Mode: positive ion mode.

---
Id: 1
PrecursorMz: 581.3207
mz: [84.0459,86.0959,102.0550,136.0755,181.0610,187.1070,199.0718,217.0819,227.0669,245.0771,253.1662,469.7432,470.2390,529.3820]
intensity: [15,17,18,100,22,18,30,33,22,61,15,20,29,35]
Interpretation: Low-mass fragments fit 102.0550 C4H8NO2+, 86.0959 C5H12N+. Formula: undetermined. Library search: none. RT = 272 s

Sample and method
Sample origin: Mus musculus
MS platform: impact
Sample: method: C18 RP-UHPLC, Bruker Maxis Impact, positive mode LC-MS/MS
